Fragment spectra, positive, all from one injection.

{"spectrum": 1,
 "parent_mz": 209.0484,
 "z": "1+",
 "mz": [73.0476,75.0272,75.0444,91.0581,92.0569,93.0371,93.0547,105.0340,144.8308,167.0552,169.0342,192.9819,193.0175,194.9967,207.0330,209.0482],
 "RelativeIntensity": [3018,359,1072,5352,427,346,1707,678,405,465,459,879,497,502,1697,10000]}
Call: Likely metal adduct ion. Retention 0.1 min.

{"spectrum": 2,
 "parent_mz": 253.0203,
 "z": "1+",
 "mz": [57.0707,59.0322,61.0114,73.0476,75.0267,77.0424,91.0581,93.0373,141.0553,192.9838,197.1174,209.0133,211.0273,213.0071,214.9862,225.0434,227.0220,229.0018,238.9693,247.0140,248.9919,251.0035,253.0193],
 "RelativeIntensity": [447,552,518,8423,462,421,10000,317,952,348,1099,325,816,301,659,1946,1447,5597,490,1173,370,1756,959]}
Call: Likely iron adduct ion: FeC7H17O4S+. Retention 0.1 min.

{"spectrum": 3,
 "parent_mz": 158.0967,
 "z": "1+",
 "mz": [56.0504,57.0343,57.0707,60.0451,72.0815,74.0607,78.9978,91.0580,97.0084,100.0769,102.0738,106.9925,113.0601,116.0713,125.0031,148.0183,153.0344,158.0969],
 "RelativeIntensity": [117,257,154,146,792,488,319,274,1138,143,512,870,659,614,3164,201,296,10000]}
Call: Formula: undetermined. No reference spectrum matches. Retention 0.1 min.

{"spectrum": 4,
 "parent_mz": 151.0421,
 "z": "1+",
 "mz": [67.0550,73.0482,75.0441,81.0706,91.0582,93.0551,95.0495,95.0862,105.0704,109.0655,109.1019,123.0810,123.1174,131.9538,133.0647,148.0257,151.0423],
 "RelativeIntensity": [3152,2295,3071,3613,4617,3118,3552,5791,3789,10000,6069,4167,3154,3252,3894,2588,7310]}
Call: Formula: undetermined. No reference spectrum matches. Retention 0.1 min.

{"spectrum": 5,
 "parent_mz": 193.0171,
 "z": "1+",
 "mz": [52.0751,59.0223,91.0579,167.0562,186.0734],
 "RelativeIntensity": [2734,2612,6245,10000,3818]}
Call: Likely siloxane background ion. A better scan would help confirm this. Retention 0.2 min.

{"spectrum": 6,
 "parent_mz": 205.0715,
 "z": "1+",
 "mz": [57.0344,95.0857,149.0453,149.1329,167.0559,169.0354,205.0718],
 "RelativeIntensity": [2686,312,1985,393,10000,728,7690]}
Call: Likely siloxane background ion. Retention 0.2 min.

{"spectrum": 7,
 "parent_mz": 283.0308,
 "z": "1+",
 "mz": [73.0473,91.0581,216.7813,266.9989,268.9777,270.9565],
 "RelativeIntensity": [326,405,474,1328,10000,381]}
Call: Likely inorganic or metal-containing ion. Retention 0.2 min.

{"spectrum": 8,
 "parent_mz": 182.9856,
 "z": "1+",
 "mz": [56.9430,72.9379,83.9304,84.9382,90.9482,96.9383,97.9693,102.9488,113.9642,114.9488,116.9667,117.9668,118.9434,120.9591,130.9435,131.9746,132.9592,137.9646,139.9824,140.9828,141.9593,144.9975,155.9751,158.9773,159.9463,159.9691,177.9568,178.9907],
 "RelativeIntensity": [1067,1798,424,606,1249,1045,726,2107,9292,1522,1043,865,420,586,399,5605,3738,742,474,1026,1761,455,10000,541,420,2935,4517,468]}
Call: Likely inorganic or metal-containing ion. Retention 0.3 min.

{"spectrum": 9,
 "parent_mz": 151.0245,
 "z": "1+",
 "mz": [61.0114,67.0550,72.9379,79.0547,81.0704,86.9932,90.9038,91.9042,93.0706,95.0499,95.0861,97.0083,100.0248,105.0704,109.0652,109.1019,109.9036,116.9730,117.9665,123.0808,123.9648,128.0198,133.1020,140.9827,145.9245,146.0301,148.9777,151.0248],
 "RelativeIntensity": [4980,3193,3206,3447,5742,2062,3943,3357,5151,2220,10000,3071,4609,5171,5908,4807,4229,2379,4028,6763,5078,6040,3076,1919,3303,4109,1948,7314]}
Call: Formula: undetermined. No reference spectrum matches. Retention 0.3 min.

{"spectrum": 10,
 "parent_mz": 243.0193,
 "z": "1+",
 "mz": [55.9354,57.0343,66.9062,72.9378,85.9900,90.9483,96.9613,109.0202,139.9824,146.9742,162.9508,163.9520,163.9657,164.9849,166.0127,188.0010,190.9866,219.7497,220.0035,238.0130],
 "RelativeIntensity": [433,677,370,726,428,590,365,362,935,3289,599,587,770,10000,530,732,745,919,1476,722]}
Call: Likely inorganic or metal-containing ion. Retention 0.4 min.

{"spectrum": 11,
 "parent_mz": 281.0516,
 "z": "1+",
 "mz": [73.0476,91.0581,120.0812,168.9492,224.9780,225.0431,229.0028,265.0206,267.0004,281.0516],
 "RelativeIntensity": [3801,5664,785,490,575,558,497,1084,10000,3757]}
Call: Likely siloxane background ion. Retention 0.4 min.

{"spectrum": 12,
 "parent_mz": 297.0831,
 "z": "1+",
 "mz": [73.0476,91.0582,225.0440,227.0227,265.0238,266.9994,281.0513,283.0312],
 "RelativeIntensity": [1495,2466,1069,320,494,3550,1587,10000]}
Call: Likely iron adduct ion: FeC10H25O4S+. Retention 0.4 min.

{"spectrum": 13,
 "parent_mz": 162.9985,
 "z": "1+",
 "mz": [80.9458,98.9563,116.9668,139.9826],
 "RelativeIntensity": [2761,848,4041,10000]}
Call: Likely inorganic or metal-containing ion. Retention 0.4 min.

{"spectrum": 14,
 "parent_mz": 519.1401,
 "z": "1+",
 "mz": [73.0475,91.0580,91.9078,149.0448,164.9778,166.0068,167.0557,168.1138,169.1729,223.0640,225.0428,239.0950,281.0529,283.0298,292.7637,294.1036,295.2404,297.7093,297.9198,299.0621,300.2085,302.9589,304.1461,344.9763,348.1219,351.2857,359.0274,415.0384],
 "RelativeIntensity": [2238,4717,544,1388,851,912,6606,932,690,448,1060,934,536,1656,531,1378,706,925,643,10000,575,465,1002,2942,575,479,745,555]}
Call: Likely siloxane background ion. Retention 0.4 min.

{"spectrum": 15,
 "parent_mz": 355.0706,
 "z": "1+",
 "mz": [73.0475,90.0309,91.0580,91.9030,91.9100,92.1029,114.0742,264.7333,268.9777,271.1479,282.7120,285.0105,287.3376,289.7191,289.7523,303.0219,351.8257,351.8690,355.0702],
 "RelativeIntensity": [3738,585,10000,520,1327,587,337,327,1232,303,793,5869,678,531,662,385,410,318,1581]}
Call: Likely siloxane background ion. Retention 0.5 min.

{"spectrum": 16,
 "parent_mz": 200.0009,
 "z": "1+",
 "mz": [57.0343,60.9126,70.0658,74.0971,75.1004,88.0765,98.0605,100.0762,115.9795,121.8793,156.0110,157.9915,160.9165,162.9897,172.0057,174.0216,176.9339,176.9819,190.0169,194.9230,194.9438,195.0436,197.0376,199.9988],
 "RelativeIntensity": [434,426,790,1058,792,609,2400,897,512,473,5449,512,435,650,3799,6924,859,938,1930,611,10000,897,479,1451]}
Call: Likely iron adduct ion: FeC6H10NO3+. Retention 0.5 min.

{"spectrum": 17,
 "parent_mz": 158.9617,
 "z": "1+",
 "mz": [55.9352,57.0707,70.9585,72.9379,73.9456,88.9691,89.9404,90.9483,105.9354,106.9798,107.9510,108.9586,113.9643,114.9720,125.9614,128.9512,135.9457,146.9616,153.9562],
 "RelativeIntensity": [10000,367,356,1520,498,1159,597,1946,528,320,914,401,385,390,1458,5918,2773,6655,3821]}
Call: Likely inorganic or metal-containing ion. Retention 0.5 min.

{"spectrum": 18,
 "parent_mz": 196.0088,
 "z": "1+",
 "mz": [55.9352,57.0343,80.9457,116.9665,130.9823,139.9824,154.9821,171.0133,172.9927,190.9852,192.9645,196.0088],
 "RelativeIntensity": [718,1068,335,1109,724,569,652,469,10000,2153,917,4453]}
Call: Likely inorganic or metal-containing ion. Retention 0.6 min.

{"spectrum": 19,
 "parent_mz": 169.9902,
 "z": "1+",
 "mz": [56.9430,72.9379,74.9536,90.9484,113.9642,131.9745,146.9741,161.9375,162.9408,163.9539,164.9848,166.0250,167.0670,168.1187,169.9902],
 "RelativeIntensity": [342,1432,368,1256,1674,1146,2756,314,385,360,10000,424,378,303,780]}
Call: Likely inorganic or metal-containing ion. Retention 0.6 min.

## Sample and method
Mass spectrometer: Q Exactive HF
Run type: standard
Project: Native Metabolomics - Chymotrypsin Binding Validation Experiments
Tags: Native Metabolomics, Protease Binder, Protein-Metabolite Interaction
